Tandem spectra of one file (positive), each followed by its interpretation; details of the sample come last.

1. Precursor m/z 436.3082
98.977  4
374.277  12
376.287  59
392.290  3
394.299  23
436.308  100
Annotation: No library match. No confident formula. Neutral losses: C2H2O to 394.299, C2H4O2 to 376.287. Retention 4.6 min.

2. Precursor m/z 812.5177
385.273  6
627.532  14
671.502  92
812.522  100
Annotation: Ion formula probably C47H75NO8P+. Estimated probability 0.61. Retention 5.9 min.
Peaks:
- 812.522 = C47H75NO8P+ (precursor)
- 671.502 = C45H67O4+
- 627.532 = C41H71O4+

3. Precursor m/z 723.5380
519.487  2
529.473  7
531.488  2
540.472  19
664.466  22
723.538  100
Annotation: Ion C39H77N2NaO6P+, likely [M+Na]+ of C39H77N2O6P; structure open. Estimated probability 0.85. Retention 5.3 min.
Peaks:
- 723.538 = C39H77N2NaO6P+ (precursor)
- 664.466 = C36H68NNaO6P+
- 540.472 = C34H63NNaO2+

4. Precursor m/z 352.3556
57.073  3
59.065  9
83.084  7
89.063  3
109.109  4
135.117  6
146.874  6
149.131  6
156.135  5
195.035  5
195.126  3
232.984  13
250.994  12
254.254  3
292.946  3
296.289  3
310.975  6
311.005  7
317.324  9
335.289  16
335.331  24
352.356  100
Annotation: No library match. No confident formula. Small ions: 135.117 C10H15+. Retention 5.1 min.

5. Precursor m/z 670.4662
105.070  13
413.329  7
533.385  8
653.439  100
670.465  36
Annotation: [M+NH4]+ of C40H60O7; a weak lead is CCCCCCCCCCCCCCCCCC(=O)OCC(O)C1OC(c2ccc(C)cc2)OC2COC(c3ccc(C)cc3)OC21 or something close to it. Estimated probability 0.59. Retention 5.8 min.
Structure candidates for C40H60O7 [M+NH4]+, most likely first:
- CCCCCCCCCCCCCCCCCC(=O)OCC(O)C1OC(c2ccc(C)cc2)OC2COC(c3ccc(C)cc3)OC21, p=59%
- none of these, p=41%
Peaks:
- 670.465 = C40H64NO7+ (precursor)
- 653.439 = C40H61O7+
- 105.070 = C8H9+

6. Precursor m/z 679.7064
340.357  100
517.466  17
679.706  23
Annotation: Possibly a dimer of the ion at 340.357. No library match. Formula candidates: C44H91N2O2+ (score 0.41, explains 41%). Retention 5.4 min.

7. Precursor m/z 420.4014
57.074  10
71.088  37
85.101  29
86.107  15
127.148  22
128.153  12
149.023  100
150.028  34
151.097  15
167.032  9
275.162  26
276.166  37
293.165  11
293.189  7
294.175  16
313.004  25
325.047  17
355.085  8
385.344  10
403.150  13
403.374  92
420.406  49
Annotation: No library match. No confident formula. Neutral losses: NH3 to 403.374. Small ions: 127.148 C9H19+, 85.101 C6H13+. Retention 4.8 min.

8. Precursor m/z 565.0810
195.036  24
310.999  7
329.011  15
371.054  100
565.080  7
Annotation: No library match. Formula candidates: C16H27N2O16P2+ (score 0.40, explains 90%). Retention 5.0 min.

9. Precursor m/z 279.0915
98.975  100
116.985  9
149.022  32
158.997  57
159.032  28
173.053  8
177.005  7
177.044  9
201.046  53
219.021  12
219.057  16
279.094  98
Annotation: Ion formula C18H16OP+; adduct and structure open. Some main peaks are unassigned, so the spectrum may be mixed. Retention 5.1 min.

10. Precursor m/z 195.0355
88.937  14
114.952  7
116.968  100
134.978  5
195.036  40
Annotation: Reads as inorganic or metal-containing ion. Estimated probability 0.80. Retention 5.1 min.

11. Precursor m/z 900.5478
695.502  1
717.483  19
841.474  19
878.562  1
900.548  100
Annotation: Likely the lipid PC 44:12 (C52H80NO8P, [M+Na]+). Another ion of the same compound would help confirm this. Estimated probability 0.85. Retention 5.5 min.
Peaks:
- 900.548 = C52H80NNaO8P+ (precursor)
- 841.474 = C49H71NaO8P+

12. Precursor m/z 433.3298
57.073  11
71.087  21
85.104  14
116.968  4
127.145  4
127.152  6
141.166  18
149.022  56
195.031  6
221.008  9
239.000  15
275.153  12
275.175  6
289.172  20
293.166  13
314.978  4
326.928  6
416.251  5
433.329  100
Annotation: Ion formula probably C27H45O4+. The call may need more than this one scan. Some main peaks are unassigned, so the spectrum may be mixed. Retention 5.2 min.

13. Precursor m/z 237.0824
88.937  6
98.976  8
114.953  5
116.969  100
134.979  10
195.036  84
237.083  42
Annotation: Probably not a sample metabolite as such: calcium adduct ion, CaC8H21O3S+. Estimated probability 0.93. Retention 4.8 min.

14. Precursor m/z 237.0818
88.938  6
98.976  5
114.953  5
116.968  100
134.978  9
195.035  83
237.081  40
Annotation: Probably not a sample metabolite as such: calcium adduct ion, CaC8H21O3S+. Estimated probability 0.93. Retention 5.1 min.

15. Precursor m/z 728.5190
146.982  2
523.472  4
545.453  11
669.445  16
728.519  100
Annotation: Ion C38H76NNaO8P+, likely [M+Na]+ of C38H76NO8P; structure open. Estimated probability 0.75. Retention 5.9 min.
Peaks:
- 728.519 = C38H76NNaO8P+ (precursor)
- 669.445 = C35H67NaO8P+
- 523.472 = C33H63O4+
- 146.982 = C2H5NaO4P+

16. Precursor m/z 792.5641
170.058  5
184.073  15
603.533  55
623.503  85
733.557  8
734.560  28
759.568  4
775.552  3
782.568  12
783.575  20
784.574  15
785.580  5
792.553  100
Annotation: Ion formula probably C38H82NO15+. The call may need more than this one scan. Retention 6.2 min.

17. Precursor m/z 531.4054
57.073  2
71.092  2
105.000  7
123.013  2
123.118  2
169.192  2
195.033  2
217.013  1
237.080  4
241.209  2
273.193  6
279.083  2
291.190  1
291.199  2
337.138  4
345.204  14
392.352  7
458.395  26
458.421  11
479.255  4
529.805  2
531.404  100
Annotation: [M+H]+ of C30H58O5S; a weak lead is Didodecyl 3,3'-sulphinylbispropionate, CCCCCCCCCCCCOC(=O)CC[S+]([O-])CCC(=O)OCCCCCCCCCCCC or something close to it. Retention 5.8 min.

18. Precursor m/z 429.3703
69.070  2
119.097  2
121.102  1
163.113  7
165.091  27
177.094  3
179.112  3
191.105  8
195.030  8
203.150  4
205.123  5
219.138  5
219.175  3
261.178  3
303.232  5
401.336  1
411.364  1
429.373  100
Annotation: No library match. Formula candidates: C29H49O2+ (score 0.48, explains 48%). Small ions: 121.102 C9H13+, 69.070 C5H9+. Retention 5.6 min.

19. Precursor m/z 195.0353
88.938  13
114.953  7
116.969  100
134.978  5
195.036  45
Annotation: Reads as inorganic or metal-containing ion. Estimated probability 0.80. Retention 4.8 min.

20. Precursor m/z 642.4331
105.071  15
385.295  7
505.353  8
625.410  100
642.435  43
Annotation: Ion formula probably C38H60NO7+. Estimated probability 0.51. Retention 5.0 min.
Structure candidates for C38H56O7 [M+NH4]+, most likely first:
- CCCCCCCCCCCCCCCC(=O)OCC(O)C1OC(c2ccc(C)cc2)OC2COC(c3ccc(C)cc3)OC21 (in silico), p=10%
- none of these, p=90%
Peaks:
- 642.435 = C38H60NO7+ (precursor)
- 625.410 = C38H57O7+
- 505.353 = C30H49O6+
- 385.295 = C22H41O5+

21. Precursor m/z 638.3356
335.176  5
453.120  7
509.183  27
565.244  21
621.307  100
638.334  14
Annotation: Ion formula probably C33H54NO7P2+. Estimated probability 0.59. Retention 4.8 min.
Structure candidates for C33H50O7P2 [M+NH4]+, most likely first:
- CC(C)(C)c1ccc(OP2OCC3(CO2)COP(=O)(Oc2ccc(C(C)(C)C)cc2C(C)(C)C)OC3)c(C(C)(C)C)c1, p=39%
- none of these, p=61%
Peaks:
- 638.334 = C33H54NO7P2+ (precursor)
- 621.307 = C33H51O7P2+
- 565.244 = C29H43O7P2+
- 509.183 = C25H35O7P2+
- 453.120 = C21H27O7P2+

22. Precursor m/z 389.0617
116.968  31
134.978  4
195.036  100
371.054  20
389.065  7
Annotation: Possibly a dimer of the ion at 195.036. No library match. No confident formula. Retention 5.1 min.

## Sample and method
Organism or sample type: Mus musculus
Genotype: db/m control
Method: positive ion mode
Health: control
Material: Retina
Dataset: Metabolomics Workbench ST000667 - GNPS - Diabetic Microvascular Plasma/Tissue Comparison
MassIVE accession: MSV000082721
